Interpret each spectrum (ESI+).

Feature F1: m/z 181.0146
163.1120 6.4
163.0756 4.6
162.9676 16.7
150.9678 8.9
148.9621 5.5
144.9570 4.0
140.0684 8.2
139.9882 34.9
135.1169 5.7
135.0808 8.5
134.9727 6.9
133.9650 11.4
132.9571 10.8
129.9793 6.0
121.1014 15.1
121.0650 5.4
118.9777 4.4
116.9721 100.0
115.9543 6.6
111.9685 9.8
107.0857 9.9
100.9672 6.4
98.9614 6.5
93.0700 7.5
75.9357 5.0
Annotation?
No confident match or formula. Elutes at 0.6 min.

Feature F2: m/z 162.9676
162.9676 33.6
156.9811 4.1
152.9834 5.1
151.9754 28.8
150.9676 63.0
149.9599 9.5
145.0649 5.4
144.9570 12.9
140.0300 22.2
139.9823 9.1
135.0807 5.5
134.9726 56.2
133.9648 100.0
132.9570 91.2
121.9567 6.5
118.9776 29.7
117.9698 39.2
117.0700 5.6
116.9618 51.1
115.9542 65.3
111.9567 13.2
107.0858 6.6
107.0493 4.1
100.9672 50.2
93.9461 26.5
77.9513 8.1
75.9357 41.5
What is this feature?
Likely inorganic or metal-containing ion. Elutes at 0.6 min.

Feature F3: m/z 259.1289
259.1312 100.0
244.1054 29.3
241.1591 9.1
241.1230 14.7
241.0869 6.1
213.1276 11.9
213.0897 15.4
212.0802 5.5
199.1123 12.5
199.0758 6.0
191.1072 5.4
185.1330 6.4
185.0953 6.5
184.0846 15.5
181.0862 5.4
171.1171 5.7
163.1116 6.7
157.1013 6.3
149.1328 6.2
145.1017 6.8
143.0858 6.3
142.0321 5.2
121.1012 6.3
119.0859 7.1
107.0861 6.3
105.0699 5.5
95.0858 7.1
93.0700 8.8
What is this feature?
By mass alone: 163.1116 C11H15O+, 149.1328 C11H17+, 145.1017 C11H13+, 121.1012 C9H13+, 119.0859 C9H11+, 107.0861 C8H11+, 95.0858 C7H11+, 93.0700 C7H9+. Elutes at 0.7 min.

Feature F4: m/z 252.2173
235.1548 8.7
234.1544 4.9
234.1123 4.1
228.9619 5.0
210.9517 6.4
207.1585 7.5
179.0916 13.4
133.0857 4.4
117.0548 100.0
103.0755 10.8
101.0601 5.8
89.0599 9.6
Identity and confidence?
Best ion formula, uncertain: C12H30NO4+. Elutes at 1.1 min.

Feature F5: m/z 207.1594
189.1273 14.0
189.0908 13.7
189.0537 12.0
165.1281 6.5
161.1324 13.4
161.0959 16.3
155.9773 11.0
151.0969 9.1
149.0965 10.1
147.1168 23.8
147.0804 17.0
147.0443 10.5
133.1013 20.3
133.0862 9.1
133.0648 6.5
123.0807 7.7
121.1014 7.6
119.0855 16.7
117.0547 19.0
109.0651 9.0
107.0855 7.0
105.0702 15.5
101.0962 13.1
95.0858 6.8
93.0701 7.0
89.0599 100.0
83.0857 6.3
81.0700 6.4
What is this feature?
Fragment formulas: 119.0855 C9H11+, 105.0702 C8H9+, 101.0962 C6H13O+, 89.0599 C4H9O2+. Tentatively Triethylene glycol monobutyl ether, CCCCOCCOCCOCCO (C10H22O4, [M+H]+). Elutes at 2.9 min.

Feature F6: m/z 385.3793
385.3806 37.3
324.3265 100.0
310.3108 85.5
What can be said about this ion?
Best ion formula, uncertain: C23H49N2O2+. Elutes at 10.4 min.
Chance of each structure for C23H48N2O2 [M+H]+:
- N,N-dimethyl-3-(octadecanoylamino)propan-1-amine oxide, CCCCCCCCCCCCCCCCCC(=O)NCCC[N+](C)(C)[O-], p=17%
- none of these, p=83%

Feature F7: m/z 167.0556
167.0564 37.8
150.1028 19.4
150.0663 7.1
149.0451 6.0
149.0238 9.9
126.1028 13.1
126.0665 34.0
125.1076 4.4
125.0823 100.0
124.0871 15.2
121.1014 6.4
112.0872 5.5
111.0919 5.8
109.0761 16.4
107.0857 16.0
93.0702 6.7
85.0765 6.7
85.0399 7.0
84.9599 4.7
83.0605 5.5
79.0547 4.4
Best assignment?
By mass alone: 149.0451 C5H9O5+, 85.0399 C3H5N2O+, 83.0605 C4H7N2+. Elutes at 10.9 min.

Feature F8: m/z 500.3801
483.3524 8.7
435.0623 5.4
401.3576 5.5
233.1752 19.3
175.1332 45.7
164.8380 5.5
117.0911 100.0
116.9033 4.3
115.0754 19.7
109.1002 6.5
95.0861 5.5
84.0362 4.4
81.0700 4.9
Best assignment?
[M+NH4]+ of C24H50O9, probably PPG (8), CC(O)COC(C)COC(C)COC(C)COC(C)COC(C)COC(C)COC(C)CO. Class: Organooxygen compounds. Elutes at 11.1 min.
Chance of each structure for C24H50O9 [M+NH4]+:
- PPG (8), CC(O)COC(C)COC(C)COC(C)COC(C)COC(C)COC(C)COC(C)CO, p=75%
- OCCCOCCCOCCCOCCCOCCCOCCCOCCCOCCCO, p=5%
- CC(O)COC(C)COC(C)COC(C)COCC(C)OCC(C)OCC(C)OCC(C)O, p=4%
- none of these, p=16%

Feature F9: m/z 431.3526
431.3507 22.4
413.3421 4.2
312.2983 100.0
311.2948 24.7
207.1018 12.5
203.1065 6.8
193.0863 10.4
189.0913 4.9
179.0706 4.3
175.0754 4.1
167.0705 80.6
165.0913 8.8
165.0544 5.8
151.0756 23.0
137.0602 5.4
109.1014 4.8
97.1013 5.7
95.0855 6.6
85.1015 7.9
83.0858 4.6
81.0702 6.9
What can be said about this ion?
Fragments: 311.2948 C20H39O2+, 207.1018 C12H15O3+, 193.0863 C11H13O3+, 167.0705 C9H11O3+, 165.0913 C10H13O2+, 151.0756 C9H11O2+. Likely formula C28H46O3 ([M+H]+, ion C28H47O3+). Elutes at 11.4 min.
Chance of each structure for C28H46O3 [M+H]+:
- CC(=CCC1=C(O)C(C)=C(C)C(=O)C1=O)CCCC(C)CCCC(C)CCCC(C)C, p=26%
- CC1=C(C)C2=C(CCC(C)(CCCC(C)CCCC(C)CCCC(C)C)O2)C(=O)C1=O, p=12%
- none of these, p=62%

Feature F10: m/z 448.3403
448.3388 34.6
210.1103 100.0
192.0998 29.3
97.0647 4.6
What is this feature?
Best ion formula, uncertain: C25H47NNaO4+. Elutes at 11.7 min.

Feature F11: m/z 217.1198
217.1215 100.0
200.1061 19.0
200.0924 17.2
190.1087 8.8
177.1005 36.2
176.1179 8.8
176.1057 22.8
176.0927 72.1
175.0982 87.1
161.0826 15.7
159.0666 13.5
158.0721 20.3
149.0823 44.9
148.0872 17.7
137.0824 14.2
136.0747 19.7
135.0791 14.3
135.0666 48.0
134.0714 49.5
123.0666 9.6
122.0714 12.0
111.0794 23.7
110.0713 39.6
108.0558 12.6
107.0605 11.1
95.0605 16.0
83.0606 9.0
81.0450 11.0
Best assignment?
Neutral losses: NH3 to 200.0924, HCN to 190.1087. By mass alone: 161.0826 C8H9N4+, 149.0823 C7H9N4+, 148.0872 C8H10N3+, 137.0824 C6H9N4+, 135.0666 C6H7N4+, 134.0714 C7H8N3+, 110.0713 C5H8N3+, 95.0605 C5H7N2+. Often a marker: 110.0713 (histidine immonium); isomers are possible. Elutes at 12.9 min.

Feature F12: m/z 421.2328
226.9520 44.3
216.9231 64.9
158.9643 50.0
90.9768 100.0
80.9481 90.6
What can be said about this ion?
Ion formula C18H39NaO7P+; adduct and structure open. This scan alone may not settle the call. Much of the strong signal is not assigned to this ion. Elutes at 13.1 min.

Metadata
MS platform: Q Exactive
Run type: blank
Dataset: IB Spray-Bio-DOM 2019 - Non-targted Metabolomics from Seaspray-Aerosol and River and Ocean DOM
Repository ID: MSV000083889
